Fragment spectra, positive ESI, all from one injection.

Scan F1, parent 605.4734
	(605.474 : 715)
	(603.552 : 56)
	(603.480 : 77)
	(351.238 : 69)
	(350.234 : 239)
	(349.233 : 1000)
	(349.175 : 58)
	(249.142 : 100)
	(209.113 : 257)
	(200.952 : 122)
Ion formula probably C35H66NaO6+. A better scan would help confirm this. Eluted at 8.9 min.
Assigned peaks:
  m/z 605.474 precursor
  m/z 349.233 C19H34NaO4+
  m/z 209.113 C10H18NaO3+

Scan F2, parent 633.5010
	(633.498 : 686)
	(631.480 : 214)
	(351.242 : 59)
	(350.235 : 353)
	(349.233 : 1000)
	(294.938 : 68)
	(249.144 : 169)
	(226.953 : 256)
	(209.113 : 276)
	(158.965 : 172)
Ion formula probably C37H70NaO6+. A better scan would help confirm this. Eluted at 9.3 min.
Assigned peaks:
  m/z 349.233 C19H34NaO4+
  m/z 249.144 C13H22NaO3+
  m/z 209.113 C10H18NaO3+

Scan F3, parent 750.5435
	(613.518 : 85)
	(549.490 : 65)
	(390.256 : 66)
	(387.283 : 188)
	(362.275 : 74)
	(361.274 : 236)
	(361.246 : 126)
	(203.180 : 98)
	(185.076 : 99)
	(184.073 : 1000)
Ion formula probably C43H77NO7P+. Class: Glycerophospholipids. A better scan would help confirm this. Eluted at 7.8 min.
Assigned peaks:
  m/z 613.518 C40H69O4+ loss of C3H8NO3P
  m/z 549.490 C35H65O4+
  m/z 361.274 C23H37O3+
  m/z 203.180 C15H23+

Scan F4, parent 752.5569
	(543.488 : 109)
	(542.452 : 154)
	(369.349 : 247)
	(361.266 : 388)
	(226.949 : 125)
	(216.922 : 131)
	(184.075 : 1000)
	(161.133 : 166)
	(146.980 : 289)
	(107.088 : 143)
C43H79NO7P+; most likely C43H78NO7P as [M+H]+. No structure assigned. Class: Glycerophospholipids. Eluted at 8.9 min.
Assigned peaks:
  m/z 369.349 C27H45+
  m/z 161.133 C12H17+

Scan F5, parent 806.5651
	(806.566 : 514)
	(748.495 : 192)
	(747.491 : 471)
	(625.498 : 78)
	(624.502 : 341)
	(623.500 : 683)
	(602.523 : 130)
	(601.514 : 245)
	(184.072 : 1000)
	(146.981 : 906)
Ion formula probably C44H82NNaO8P+. Eluted at 8.5 min.
Assigned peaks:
  m/z 806.566 precursor
  m/z 747.491 C41H73NaO8P+ loss of C3H9N
  m/z 146.981 C2H5NaO4P+

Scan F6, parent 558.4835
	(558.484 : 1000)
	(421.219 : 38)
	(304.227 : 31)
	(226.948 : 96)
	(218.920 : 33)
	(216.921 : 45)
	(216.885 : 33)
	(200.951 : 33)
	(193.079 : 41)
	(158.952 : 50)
Ion formula probably C36H64NO3+. A better scan would help confirm this. Eluted at 9.0 min.

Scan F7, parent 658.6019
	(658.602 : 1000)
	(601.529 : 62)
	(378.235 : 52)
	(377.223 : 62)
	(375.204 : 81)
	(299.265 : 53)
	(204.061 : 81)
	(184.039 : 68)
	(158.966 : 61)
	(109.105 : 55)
Ion formula probably C41H81NNaO3+. Another ion of the same compound would help confirm this. Eluted at 8.6 min.

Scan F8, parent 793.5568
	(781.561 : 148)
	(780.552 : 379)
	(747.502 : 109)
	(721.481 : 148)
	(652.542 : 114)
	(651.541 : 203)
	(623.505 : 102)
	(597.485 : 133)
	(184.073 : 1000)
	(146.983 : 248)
Ion formula probably C45H79NO8P+. What was isolated is the M+1 isotope of that ion. Eluted at 8.2 min.

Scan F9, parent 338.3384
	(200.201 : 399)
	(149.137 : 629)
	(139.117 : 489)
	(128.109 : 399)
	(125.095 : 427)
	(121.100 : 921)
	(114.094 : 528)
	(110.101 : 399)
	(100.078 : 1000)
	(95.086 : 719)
C22H44NO+; most likely C22H43NO as [M+H]+. No structure assigned. Some main peaks are unassigned, so the spectrum may be mixed. Eluted at 8.7 min.

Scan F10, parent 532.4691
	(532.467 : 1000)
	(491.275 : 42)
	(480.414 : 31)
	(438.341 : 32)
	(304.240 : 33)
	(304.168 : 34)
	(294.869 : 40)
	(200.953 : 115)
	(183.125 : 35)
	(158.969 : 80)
Ion formula C32H63NNaO3+; adduct and structure open. Another ion of the same compound would help confirm this. Eluted at 9.0 min.

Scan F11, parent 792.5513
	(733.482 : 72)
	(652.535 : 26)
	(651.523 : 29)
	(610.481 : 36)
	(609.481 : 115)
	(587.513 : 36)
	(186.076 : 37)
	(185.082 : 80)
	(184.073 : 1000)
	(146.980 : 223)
Likely the lipid PE 40:6 (C45H78NO8P, [M+H]+). A better scan would help confirm this. Eluted at 7.8 min.
Assigned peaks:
  m/z 733.482 C42H70O8P+ loss of C3H9N
  m/z 185.082 C9H13O4+

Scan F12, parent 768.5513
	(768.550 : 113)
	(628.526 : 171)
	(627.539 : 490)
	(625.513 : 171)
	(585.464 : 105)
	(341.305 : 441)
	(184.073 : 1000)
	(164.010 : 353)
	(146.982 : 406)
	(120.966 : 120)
Ion formula probably C43H79NO8P+. Class: Glycerophospholipids. Eluted at 8.8 min.
Assigned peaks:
  m/z 768.550 precursor
  m/z 627.539 C41H71O4+ loss of C2H8NO4P
  m/z 341.305 C21H41O3+
  m/z 164.010 C4H7NO4P+

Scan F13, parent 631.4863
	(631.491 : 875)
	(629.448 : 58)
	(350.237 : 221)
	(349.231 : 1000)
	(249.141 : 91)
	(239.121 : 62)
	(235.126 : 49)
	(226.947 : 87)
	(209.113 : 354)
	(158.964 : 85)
Ion formula probably C39H67O6+. A better scan would help confirm this. Some main peaks are unassigned, so the spectrum may be mixed. Eluted at 9.0 min.

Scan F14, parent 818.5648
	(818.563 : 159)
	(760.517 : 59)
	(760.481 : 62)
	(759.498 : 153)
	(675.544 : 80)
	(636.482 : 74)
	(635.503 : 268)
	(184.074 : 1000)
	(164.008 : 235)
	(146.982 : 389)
Ion formula probably C47H81NO8P+. Eluted at 8.6 min.
Assigned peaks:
  m/z 818.563 precursor
  m/z 759.498 C44H72O8P+ loss of C3H9N
  m/z 675.544 C42H76O4P+ loss of C5H5NO4

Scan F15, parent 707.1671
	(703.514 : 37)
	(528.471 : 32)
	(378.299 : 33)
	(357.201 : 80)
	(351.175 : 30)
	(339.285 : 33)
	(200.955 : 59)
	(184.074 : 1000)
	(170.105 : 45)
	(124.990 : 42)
Reads as siloxane background ion. A better scan would help confirm this. Eluted at 8.6 min.

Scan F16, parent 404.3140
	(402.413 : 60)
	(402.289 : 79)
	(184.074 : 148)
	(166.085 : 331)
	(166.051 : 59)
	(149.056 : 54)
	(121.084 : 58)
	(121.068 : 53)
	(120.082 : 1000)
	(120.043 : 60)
Likely Phe-C16:0, CCCCCCCCCCCCCCCC(=O)NC(Cc1ccccc1)C(=O)O or a close isomer (C25H41NO3, [M+H]+). Eluted at 7.5 min.
Assigned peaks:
  m/z 166.085 C9H12NO2+
  m/z 166.051 C8H8NO3+
  m/z 120.082 C8H10N+
  m/z 120.043 C7H6NO+
Ranked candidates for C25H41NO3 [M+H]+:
  Phe-C16:0, CCCCCCCCCCCCCCCC(=O)NC(Cc1ccccc1)C(=O)O 77%
  other 23%

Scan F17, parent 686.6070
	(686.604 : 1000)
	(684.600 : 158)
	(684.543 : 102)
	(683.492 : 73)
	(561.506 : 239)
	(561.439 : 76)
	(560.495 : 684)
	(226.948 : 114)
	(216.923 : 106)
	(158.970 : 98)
Reads as inorganic or metal-containing ion. A better scan would help confirm this. Eluted at 9.5 min.

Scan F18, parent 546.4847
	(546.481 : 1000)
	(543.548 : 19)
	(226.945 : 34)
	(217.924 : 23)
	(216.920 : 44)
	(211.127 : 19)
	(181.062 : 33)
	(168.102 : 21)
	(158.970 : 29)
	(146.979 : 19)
Ion formula probably C33H65NNaO3+. Another ion of the same compound would help confirm this. Eluted at 9.2 min.

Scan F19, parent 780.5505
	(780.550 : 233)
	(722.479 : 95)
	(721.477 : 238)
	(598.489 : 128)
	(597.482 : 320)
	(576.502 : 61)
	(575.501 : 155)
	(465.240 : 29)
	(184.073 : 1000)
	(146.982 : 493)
Ion formula probably C42H80NNaO8P+. Eluted at 8.5 min.
Assigned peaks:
  m/z 780.550 precursor
  m/z 721.477 C39H71NaO8P+ loss of C3H9N
  m/z 146.982 C2H5NaO4P+

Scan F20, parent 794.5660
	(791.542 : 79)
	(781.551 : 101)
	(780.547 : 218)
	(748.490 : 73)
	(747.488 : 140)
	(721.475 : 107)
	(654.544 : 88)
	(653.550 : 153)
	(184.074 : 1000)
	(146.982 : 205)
Ion formula probably C45H81NO8P+. Eluted at 8.5 min.
Assigned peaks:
  m/z 780.547 C44H79NO8P+ loss of CH2
  m/z 721.475 C41H70O8P+ loss of C4H11N
  m/z 653.550 C43H73O4+ loss of C2H8NO4P

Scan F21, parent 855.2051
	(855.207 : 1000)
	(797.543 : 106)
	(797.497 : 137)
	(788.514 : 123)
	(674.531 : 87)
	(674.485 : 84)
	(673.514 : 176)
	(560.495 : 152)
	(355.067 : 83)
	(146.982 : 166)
Ion formula probably C42H40NaO18+. A better scan would help confirm this. Eluted at 9.4 min.

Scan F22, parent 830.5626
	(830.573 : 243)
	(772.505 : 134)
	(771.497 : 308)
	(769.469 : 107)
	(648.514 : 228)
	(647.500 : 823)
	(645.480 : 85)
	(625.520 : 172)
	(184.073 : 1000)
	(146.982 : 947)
Ion formula probably C46H82NNaO8P+. Eluted at 8.5 min.
Assigned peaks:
  m/z 830.573 precursor
  m/z 771.497 C43H73NaO8P+ loss of C3H9N
  m/z 146.982 C2H5NaO4P+

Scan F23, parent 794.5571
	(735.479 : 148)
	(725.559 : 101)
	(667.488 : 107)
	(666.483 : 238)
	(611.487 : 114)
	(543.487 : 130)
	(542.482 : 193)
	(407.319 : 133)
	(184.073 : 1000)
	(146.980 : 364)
Ion formula probably C43H82NNaO8P+. A better scan would help confirm this. Eluted at 9.1 min.

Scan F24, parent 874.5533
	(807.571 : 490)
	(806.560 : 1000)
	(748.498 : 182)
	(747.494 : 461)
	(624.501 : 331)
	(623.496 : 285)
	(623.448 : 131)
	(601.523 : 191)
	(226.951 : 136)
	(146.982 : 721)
Ion formula probably C47H82NNaO10P+. Another ion of the same compound would help confirm this. Eluted at 9.0 min.

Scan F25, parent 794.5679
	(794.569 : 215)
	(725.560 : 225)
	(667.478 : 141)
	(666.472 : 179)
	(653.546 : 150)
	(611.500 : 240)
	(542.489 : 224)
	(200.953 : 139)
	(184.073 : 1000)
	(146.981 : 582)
Ion formula probably C45H81NO8P+. Eluted at 9.0 min.
Assigned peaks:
  m/z 794.569 precursor
  m/z 667.478 C42H68O4P+ loss of C3H13NO4

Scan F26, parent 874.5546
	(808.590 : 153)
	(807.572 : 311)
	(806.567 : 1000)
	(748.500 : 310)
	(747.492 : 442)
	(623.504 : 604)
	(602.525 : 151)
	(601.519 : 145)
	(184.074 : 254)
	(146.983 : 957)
Ion formula probably C47H82NNaO10P+. Another ion of the same compound would help confirm this. Eluted at 8.5 min.

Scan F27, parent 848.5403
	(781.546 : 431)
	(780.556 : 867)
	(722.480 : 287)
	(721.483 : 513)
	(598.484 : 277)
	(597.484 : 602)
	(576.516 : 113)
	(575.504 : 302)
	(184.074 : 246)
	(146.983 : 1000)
Ion formula probably C45H80NNaO10P+. Another ion of the same compound would help confirm this. Eluted at 8.6 min.

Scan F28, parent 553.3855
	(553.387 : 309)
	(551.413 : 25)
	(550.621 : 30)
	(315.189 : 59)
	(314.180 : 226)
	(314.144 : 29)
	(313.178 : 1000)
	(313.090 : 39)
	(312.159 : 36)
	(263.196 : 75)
Ion formula probably C30H58NaO5S+. Eluted at 8.9 min.
Assigned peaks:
  m/z 553.387 precursor
  m/z 313.178 C15H30NaO3S+
  m/z 263.196 C15H28NaO2+
Ranked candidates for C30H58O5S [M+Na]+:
  Didodecyl 3,3'-sulphinylbispropionate, CCCCCCCCCCCCOC(=O)CC[S+]([O-])CCC(=O)OCCCCCCCCCCCC 37%
  other 63%

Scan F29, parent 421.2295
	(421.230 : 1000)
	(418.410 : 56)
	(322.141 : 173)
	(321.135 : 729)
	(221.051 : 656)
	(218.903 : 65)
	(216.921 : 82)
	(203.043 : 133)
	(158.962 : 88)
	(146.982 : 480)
Ion formula C18H39NaO7P+; adduct and structure open. Another ion of the same compound would help confirm this. Eluted at 9.1 min.

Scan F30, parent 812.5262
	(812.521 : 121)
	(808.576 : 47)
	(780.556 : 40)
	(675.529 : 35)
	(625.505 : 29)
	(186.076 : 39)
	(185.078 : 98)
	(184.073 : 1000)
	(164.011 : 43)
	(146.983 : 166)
Ion formula probably C47H75NO8P+. A better scan would help confirm this. Eluted at 8.6 min.
Assigned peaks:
  m/z 812.521 precursor
  m/z 164.011 C4H7NO4P+
  m/z 146.983 C4H4O4P+

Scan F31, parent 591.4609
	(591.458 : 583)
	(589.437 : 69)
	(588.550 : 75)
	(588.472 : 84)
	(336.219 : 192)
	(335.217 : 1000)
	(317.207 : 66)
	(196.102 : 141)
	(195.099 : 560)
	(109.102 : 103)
Ion formula probably C34H64NaO6+. Eluted at 8.5 min.
Assigned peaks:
  m/z 591.458 precursor
  m/z 335.217 C18H32NaO4+
  m/z 195.099 C9H16NaO3+
  m/z 109.102 C8H13+

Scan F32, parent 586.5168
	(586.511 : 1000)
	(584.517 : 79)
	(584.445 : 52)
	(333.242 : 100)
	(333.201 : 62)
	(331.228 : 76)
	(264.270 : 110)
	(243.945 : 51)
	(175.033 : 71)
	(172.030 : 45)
Ion formula probably C36H69NNaO3+. Another ion of the same compound would help confirm this. Eluted at 9.5 min.

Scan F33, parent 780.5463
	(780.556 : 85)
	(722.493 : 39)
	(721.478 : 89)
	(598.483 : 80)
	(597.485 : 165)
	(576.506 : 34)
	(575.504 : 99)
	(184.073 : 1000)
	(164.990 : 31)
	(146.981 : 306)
Ion formula probably C42H80NNaO8P+. Eluted at 9.1 min.
Assigned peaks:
  m/z 780.556 precursor
  m/z 721.478 C39H71NaO8P+ loss of C3H9N
  m/z 146.981 C2H5NaO4P+

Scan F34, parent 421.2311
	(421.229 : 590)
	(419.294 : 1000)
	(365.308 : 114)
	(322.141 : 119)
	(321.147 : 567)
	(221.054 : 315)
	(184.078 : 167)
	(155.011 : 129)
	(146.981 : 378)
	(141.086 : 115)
Ion formula probably C18H39NaO7P+. Eluted at 7.7 min.

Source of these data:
Source given for the study: animalia
Instrument: maXis
Preparation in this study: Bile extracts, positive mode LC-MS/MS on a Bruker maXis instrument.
Method: positive mode LC-MS/MS, maXis
Material: bile
Dataset: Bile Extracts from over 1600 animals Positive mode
